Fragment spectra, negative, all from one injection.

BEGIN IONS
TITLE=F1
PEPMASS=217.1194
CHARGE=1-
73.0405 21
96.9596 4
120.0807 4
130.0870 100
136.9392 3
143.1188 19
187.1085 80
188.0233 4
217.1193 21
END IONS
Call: [M-H]- of C9H18N2O4; probably Serylleucine, CC(C)CC(NC(=O)C(N)CO)C(=O)O or a near isomer. Class: Carboxylic acids and derivatives. Observed at 4.5 min. Energy setting: 35.
Peak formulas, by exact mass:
- m/z 73.0405 C2H5N2O-
- m/z 130.0870 C6H12NO2-
- m/z 143.1188 C7H15N2O-
- m/z 187.1085 C8H15N2O3-
- m/z 217.1193 precursor
Chance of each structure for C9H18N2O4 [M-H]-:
- 39% Serylleucine, CC(C)CC(NC(=O)C(N)CO)C(=O)O
- 12% Ser-Ile, CCC(C)C(NC(=O)C(N)CO)C(=O)O
- 49% none of these

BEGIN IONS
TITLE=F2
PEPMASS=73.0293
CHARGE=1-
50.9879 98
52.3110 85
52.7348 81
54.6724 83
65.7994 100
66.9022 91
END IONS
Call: Best ion formula, uncertain: C3H5O2-. May be an in-source fragment. Much of the strong signal is not assigned to this ion. Observed at 2.3 min. Energy setting: 35.

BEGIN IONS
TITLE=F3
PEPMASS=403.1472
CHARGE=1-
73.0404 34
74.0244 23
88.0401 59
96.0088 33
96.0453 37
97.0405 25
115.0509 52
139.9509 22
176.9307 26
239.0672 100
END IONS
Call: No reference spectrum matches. Formula candidates: C15H23N4O9- (65% of fragment height). Top candidate: [M-H]- of C15H24N4O9. Assuming C15H23N4O9-: fragments: 239.0672 C10H11N2O5-, 115.0509 C4H7N2O2-, 97.0405 C4H5N2O-, 96.0453 C5H6NO-, 96.0088 C4H2NO2-, 88.0401 C3H6NO2-, 74.0244 C2H4NO2-, 73.0404 C2H5N2O-. Observed at 4.3 min. Energy setting: 35.

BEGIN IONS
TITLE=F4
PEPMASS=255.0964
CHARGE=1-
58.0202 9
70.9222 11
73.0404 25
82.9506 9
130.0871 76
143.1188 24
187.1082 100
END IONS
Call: Tentatively Gly-Leu, CC(C)CC(NC(=O)CN)C(=O)O or a related isomer (C8H16N2O3, [M-H+HCOONa]-). Class: Carboxylic acids and derivatives. This ion alone may not settle the call. Observed at 4.8 min. Energy setting: 35.
Peak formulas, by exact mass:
- m/z 73.0404 C2H5N2O-
- m/z 130.0871 C6H12NO2-
- m/z 143.1188 C7H15N2O-
- m/z 187.1082 C8H15N2O3-

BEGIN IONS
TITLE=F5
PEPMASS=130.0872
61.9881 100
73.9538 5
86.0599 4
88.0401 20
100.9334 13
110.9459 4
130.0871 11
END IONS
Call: Best ion formula, uncertain: C6H12NO2-. The call may need more than this one scan. Much of the strong signal is not assigned to this ion. The spectrum may be mixed. Observed at 3.6 min. Energy setting: 35.

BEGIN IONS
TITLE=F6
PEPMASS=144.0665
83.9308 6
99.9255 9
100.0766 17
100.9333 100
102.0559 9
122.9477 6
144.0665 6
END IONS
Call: Best ion formula, uncertain: C6H10NO3-. Much of the strong signal is not assigned to this ion. Observed at 3.4 min. Energy setting: 35.

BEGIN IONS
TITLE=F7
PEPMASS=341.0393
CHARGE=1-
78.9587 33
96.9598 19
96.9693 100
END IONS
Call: Reads as inorganic or metal-containing ion. Observed at 1.6 min. Energy setting: 35.

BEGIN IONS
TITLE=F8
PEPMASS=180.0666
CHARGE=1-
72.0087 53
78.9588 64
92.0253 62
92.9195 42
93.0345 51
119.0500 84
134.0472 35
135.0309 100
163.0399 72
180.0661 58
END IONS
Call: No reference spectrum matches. Formula: undetermined. Precursor loses NH3 to 163.0399. Observed at 1.7 min. Energy setting: 35.

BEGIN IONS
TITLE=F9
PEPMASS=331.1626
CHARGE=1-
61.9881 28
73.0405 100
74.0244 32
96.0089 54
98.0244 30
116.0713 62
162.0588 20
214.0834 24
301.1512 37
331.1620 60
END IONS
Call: Composition C13H23N4O6-; not identified further. Class: Polypeptides. This scan alone may not settle the call. Observed at 4.2 min. Energy setting: 35.
Peak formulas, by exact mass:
- m/z 73.0405 C2H5N2O-
- m/z 74.0244 C2H4NO2-
- m/z 96.0089 C4H2NO2-
- m/z 98.0244 C4H4NO2-
- m/z 116.0713 C5H10NO2-
- m/z 214.0834 C8H12N3O4-
- m/z 301.1512 C12H21N4O5-
- m/z 331.1620 precursor

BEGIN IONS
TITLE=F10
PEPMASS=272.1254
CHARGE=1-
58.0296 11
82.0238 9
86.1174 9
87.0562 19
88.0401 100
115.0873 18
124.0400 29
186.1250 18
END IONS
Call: Tentatively CC(=O)NC(C)C(=O)NC(C)C(=O)NC(C)C(=O)O or a related isomer (C11H19N3O5, [M-H]-). Observed at 4.4 min. Energy setting: 35.
Peak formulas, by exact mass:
- m/z 58.0296 C2H4NO-
- m/z 87.0562 C3H7N2O-
- m/z 88.0401 C3H6NO2-
- m/z 115.0873 C5H11N2O-
- m/z 124.0400 C6H6NO2-
- m/z 186.1250 C8H16N3O2-
Chance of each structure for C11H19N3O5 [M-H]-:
- 63% CC(=O)NC(C)C(=O)NC(C)C(=O)NC(C)C(=O)O
- 37% none of these

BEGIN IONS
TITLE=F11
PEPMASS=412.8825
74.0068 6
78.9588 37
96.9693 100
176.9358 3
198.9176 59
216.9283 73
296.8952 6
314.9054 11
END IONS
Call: Reads as inorganic or metal-containing ion. Observed at 0.9 min. Energy setting: 35.

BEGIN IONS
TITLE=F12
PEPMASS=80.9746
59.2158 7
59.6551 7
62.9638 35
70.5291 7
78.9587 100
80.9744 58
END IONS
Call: Composition H2O3P-; not identified further. May be an in-source fragment. Observed at 2.3 min. Energy setting: 35.

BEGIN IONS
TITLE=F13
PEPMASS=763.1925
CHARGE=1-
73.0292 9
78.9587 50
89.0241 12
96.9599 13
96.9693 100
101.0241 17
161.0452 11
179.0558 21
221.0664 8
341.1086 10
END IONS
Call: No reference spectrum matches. Formula: undetermined. Observed at 1.0 min. Energy setting: 35.

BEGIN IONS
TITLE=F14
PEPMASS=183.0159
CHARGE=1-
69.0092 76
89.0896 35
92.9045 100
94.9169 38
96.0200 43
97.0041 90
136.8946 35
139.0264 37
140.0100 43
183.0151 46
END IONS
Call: C5H3N4O4-; most likely C5H4N4O4 as [M-H]-. No structure assigned. Observed at 1.7 min. Energy setting: 35.

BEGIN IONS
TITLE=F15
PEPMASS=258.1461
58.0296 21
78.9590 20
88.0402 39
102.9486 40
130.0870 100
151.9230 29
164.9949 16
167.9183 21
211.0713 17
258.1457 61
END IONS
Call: Best ion formula, uncertain: C11H20N3O4-. Class: Carboxylic acids and derivatives. Observed at 4.6 min. Energy setting: 35.
Peak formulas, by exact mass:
- m/z 58.0296 C2H4NO-
- m/z 88.0402 C3H6NO2-
- m/z 130.0870 C6H12NO2-
- m/z 258.1457 precursor

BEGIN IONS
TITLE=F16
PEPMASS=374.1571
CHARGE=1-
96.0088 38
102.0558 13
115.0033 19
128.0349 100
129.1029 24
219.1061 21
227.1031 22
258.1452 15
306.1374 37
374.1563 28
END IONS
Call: Best ion formula, uncertain: C15H24N3O8-. Observed at 4.5 min. Energy setting: 35.
Peak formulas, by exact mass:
- m/z 96.0088 C4H2NO2-
- m/z 102.0558 C4H8NO2-
- m/z 115.0033 C4H3O4-
- m/z 128.0349 C5H6NO3-
- m/z 129.1029 C6H13N2O-
- m/z 227.1031 C10H15N2O4-
- m/z 258.1452 C11H20N3O4-
- m/z 374.1563 precursor

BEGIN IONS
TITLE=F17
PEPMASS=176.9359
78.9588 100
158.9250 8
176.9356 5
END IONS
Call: Reads as inorganic or metal-containing ion. This scan alone may not settle the call. Observed at 1.5 min. Energy setting: 35.

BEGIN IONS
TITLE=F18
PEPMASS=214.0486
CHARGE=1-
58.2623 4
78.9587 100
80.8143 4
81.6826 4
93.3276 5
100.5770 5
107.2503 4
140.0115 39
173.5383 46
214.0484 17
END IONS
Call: Composition C5H13NO6P-; not identified further. Observed at 3.2 min. Energy setting: 35.
Peak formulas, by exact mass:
- m/z 78.9587 O3P-
- m/z 140.0115 C2H7NO4P-
- m/z 214.0484 precursor

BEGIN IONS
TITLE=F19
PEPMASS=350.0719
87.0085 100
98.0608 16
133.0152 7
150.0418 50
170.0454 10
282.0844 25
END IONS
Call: C11H13N5NaO7-; most likely C10H13N5O5 as [M-H+HCOONa]-. No structure assigned. This ion alone may not settle the call. The spectrum may be mixed. Observed at 3.5 min. Energy setting: 35.
Peak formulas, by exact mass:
- m/z 87.0085 C3H3O3-
- m/z 98.0608 C5H8NO-
- m/z 150.0418 C5H4N5O-
- m/z 282.0844 C10H12N5O5-

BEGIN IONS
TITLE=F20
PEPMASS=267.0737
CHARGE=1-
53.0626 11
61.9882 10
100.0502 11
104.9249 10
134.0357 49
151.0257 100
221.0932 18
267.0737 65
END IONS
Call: Best ion formula, uncertain: C10H11N4O5-. Observed at 4.8 min. Energy setting: 35.
Peak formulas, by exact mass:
- m/z 134.0357 C6H4N3O-
- m/z 151.0257 C5H3N4O2-
- m/z 267.0737 precursor
Chance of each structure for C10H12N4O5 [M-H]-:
- 20% Oxetanocin X, OCC1OC(n2cnc3c(O)nc(O)nc32)C1CO
- 6% O=c1[nH]c(=O)c2ncn(C3CC(O)C(CO)O3)c2[nH]1
- 4% O=c1ncc2[nH]c(=O)n(C3CC(O)C(CO)O3)c2[nH]1
- 4% xanthosine, O=c1nc(O)c2c(ncn2C2CC(O)C(CO)O2)[nH]1
- 66% none of these

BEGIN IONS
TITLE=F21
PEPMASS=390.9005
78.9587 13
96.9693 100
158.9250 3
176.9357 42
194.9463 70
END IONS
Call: Reads as inorganic or metal-containing ion. Observed at 0.9 min. Energy setting: 35.

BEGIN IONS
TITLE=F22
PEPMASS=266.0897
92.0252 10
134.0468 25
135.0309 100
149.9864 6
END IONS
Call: C10H12N5O4-; most likely C10H13N5O4 as [M-H]-. No structure assigned. Observed at 3.8 min. Energy setting: 35.
Peak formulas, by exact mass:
- m/z 92.0252 C4H2N3-
- m/z 134.0468 C5H4N5-
- m/z 135.0309 C5H3N4O-

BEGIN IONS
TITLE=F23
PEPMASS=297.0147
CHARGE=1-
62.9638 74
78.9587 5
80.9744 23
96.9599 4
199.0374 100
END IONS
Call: Reads as inorganic or metal-containing ion. Observed at 1.2 min. Energy setting: 35.

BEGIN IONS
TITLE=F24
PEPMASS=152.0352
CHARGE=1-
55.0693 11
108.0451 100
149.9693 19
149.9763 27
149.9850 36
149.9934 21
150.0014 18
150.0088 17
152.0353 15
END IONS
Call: Composition C7H6NO3-; not identified further. This scan alone may not settle the call. Much of the strong signal is not assigned to this ion. Observed at 4.8 min. Energy setting: 35.

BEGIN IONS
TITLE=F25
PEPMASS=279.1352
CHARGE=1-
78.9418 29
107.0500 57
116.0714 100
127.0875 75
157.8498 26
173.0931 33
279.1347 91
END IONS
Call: [M-H]- of C14H20N2O4; probably Tyrosyl-Valine, CC(C)C(NC(=O)C(N)Cc1ccc(O)cc1)C(=O)O or a near isomer. Class: Carboxylic acids and derivatives. Observed at 4.8 min. Energy setting: 35.
Peak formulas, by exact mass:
- m/z 107.0500 C7H7O-
- m/z 116.0714 C5H10NO2-
- m/z 127.0875 C6H11N2O-
- m/z 173.0931 C7H13N2O3-
- m/z 279.1347 precursor
Chance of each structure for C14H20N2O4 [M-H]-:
- 81% Tyrosyl-Valine, CC(C)C(NC(=O)C(N)Cc1ccc(O)cc1)C(=O)O
- 19% none of these

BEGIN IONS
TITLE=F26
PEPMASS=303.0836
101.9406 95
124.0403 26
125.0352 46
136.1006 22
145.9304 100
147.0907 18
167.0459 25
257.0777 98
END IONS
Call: Composition C11H15N2O8-; not identified further. Class: Pyrimidine nucleosides. Observed at 4.2 min. Energy setting: 35.
Peak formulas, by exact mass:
- m/z 124.0403 C6H6NO2-
- m/z 125.0352 C5H5N2O2-
- m/z 136.1006 C8H12N2-•
- m/z 167.0459 C7H7N2O3-
- m/z 257.0777 C10H13N2O6-

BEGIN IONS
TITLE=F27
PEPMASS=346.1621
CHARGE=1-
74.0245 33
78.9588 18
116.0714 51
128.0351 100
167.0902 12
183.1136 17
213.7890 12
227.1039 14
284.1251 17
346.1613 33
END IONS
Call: Best ion formula, uncertain: C14H24N3O7-. Observed at 4.6 min. Energy setting: 35.
Peak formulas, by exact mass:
- m/z 74.0245 C2H4NO2-
- m/z 116.0714 C5H10NO2-
- m/z 128.0351 C5H6NO3-
- m/z 183.1136 C9H15N2O2-
- m/z 227.1039 C10H15N2O4-
- m/z 284.1251 C12H18N3O5-
- m/z 346.1613 precursor

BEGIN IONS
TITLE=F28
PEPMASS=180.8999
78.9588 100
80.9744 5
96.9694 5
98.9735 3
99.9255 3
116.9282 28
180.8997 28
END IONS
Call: Reads as inorganic or metal-containing ion. Observed at 1.0 min. Energy setting: 35.

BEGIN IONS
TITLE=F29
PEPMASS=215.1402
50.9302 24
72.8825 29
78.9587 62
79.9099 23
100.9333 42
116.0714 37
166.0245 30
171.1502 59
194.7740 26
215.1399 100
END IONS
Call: Best ion formula, uncertain: C10H19N2O3-. Much of the strong signal is not assigned to this ion. Observed at 4.1 min. Energy setting: 35.

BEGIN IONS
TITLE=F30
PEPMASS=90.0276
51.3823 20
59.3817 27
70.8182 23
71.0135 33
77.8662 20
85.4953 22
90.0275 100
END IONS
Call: Best ion formula, uncertain: C3H5O3-. What was isolated is the M+1 isotope of that ion. Observed at 3.9 min. Energy setting: 35.

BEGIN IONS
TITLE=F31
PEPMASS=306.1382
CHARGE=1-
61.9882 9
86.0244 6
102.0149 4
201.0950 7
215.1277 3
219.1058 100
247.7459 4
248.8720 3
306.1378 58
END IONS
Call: Best ion formula, uncertain: C13H24NO5S-. Observed at 4.5 min. Energy setting: 35.
Peak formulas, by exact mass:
- m/z 86.0244 C3H4NO2-
- m/z 201.0950 C10H17O2S-
- m/z 219.1058 C10H19O3S-
- m/z 306.1378 precursor

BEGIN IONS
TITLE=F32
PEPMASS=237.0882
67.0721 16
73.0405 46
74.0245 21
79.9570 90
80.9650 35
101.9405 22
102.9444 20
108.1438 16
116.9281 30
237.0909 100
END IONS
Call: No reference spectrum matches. Formula: undetermined. The spectrum may be mixed. Observed at 3.8 min. Energy setting: 35.

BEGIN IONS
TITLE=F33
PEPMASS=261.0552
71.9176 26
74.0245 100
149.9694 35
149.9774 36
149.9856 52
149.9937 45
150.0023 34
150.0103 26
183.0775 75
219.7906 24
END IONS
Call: C9H13N2O5S-; most likely C9H14N2O5S as [M-H]-. No structure assigned. Class: Carboxylic acids and derivatives. This scan alone may not settle the call. Observed at 4.4 min. Energy setting: 35.
Peak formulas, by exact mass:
- m/z 74.0245 C2H4NO2-
- m/z 149.9856 C3H4NO4S-
- m/z 150.0023 C7H4NOS-
- m/z 183.0775 C8H11N2O3-
Chance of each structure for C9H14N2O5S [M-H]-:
- 12% O=C(O)CNC(=O)C1CCSCC(C(=O)O)N1 (in silico)
- 3% 2-(1,3-thiazolidine-4-carbonylamino)pentanedioic acid, O=C(O)CCC(NC(=O)C1CSCN1)C(=O)O
- 85% none of these

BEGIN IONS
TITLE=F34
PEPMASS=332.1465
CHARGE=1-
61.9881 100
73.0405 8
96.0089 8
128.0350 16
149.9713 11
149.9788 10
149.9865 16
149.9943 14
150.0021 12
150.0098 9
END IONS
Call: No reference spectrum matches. Formula candidates: C13H22N3O7- (58% of fragment height). Assuming C13H22N3O7-: assigned ions: 128.0350 C5H6NO3-, 96.0089 C4H2NO2-, 73.0405 C2H5N2O-. Observed at 4.2 min. Energy setting: 35.

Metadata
Species: Homo sapiens
MS platform: Thermo Fusion Tribrid Orbitrap
Sample: material: colon biopsy; treatment: none (non-IBD control); clinical group: non-IBD control; chromatography: Reversed phase; ACQUITY UPLC CSH C18 (100 x 1 mm, 1.7 um); factor: Control; sample source: Biopsy
Study: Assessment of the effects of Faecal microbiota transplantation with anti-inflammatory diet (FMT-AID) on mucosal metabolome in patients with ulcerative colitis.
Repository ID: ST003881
